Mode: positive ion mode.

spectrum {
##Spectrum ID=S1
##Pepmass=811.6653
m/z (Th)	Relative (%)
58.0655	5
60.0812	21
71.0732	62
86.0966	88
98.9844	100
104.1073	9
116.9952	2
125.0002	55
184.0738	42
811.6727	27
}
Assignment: A weak lead: SM 42:3;O2, C47H92N2O6P, [M]+. Estimated probability 0.53. Retention time: 8.8 min. Energy setting: 53.
Annotated peaks: 58.0655 C3H8N+; 60.0812 C3H10N+; 86.0966 C5H12N+; 98.9844 H4O4P+; 104.1073 C5H14NO+; 125.0002 C2H6O4P+; 184.0738 C5H15NO4P+; 811.6727 C47H92N2O6P+ (precursor)

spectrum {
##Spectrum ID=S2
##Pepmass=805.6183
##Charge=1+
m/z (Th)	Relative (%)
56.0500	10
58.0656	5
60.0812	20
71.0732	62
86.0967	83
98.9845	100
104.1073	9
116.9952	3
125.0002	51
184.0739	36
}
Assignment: A weak lead: SM 40:3;O2, C45H87N2O6P, [M+Na]+. This spectrum alone may not be enough to confirm it. Estimated probability 0.68. Retention time: 8.8 min. Energy setting: 53.
Annotated peaks: 56.0500 C3H6N+; 58.0656 C3H8N+; 60.0812 C3H10N+; 86.0967 C5H12N+; 104.1073 C5H14NO+

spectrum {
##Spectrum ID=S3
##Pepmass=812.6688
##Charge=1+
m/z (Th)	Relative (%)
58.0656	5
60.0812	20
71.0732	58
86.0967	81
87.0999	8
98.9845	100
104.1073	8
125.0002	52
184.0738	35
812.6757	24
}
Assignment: No confident match or formula. Retention time: 8.8 min. Energy setting: 53.

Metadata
Organism or sample type: Rattus norvegicus
MS platform: Thermo Q Exactive Orbitrap
Health: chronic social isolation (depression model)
Material: serum
Time: 3 weeks treatment
Treatment: vehicle (saline)
Sample: chromatography: HILIC; SeQuant ZIC-HILIC (150 x 2.1mm,5um); group: Chronic social isolation
Data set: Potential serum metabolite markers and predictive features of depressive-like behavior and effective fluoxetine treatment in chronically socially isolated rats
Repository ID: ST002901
